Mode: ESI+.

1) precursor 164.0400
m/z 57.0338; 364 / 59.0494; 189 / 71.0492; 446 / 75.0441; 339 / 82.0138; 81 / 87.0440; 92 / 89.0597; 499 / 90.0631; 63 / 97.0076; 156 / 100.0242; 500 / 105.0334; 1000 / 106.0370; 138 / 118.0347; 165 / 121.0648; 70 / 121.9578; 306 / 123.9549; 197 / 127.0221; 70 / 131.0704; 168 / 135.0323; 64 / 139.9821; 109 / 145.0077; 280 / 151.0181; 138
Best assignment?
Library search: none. Formula: undetermined. Precursor loses CH2O2 to 118.0347, CH2O2 + H2O to 100.0242. Observed at 109 s.

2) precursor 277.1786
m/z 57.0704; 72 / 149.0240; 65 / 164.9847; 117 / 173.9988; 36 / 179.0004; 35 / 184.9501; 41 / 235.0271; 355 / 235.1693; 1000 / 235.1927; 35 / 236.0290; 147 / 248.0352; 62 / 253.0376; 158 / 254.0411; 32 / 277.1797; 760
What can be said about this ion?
Tentative composition C17H25O3+. Observed at 103 s.
Assigned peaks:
57.0704 = C4H9+
149.0240 = C8H5O3+
235.1693 = C15H23O2+ (C2H2O lost)
277.1797 = precursor
Candidates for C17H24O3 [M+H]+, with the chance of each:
(3,6-ditert-butyl-2-formylphenyl) acetate, CC(=O)Oc1c(C(C)(C)C)ccc(C(C)(C)C)c1C=O (0.16)
(2,6-ditert-butyl-4-formylphenyl) acetate, CC(=O)Oc1c(C(C)(C)C)cc(C=O)cc1C(C)(C)C (0.12)
(6-tert-butyl-2,2,4-trimethyl-3H-1-benzofuran-5-yl) acetate, CC(=O)Oc1c(C(C)(C)C)cc2c(c1C)CC(C)(C)O2 (0.04)
other (0.68)

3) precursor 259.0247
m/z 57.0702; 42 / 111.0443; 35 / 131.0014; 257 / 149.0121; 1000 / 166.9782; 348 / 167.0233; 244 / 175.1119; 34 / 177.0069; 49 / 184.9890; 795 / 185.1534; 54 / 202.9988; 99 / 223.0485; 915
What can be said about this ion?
Likely metal adduct ion. Observed at 110 s.

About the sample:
Source given for the study: Mammalia
MS platform: Q Exactive
Sample metadata: method: LC-MS/MS, Q Exactive, DDA
Project: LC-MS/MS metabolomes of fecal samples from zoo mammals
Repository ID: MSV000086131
